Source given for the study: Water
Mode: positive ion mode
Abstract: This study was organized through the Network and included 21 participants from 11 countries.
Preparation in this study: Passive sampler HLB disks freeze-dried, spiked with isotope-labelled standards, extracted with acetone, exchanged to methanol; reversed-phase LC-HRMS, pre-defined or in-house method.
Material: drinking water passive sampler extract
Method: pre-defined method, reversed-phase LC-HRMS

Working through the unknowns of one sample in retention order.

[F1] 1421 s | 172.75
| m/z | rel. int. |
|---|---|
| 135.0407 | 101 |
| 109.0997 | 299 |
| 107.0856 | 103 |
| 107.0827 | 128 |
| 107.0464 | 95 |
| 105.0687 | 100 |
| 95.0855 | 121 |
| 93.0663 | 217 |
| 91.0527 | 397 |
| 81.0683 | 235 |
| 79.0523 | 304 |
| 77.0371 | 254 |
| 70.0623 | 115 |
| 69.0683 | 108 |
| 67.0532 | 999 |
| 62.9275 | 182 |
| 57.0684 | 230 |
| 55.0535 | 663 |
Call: Formula: undetermined. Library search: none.

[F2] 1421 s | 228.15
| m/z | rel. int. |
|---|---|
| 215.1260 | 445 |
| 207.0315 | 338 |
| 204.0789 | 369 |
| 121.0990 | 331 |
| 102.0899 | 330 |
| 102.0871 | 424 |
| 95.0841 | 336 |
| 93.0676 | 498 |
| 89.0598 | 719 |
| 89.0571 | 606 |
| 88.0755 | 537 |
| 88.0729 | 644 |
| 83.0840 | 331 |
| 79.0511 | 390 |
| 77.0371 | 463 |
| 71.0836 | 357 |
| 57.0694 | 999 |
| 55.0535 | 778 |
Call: Formula: undetermined. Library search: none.

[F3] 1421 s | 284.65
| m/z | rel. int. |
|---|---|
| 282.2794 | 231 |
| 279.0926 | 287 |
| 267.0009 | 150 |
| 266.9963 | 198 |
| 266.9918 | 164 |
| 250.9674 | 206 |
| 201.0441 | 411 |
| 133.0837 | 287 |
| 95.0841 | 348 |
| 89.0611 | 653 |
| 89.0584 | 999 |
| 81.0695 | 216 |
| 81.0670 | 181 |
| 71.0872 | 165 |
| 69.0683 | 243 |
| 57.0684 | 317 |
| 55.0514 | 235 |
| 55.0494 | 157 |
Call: By mass alone: 81.0695 C6H9+. Formula: undetermined. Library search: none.
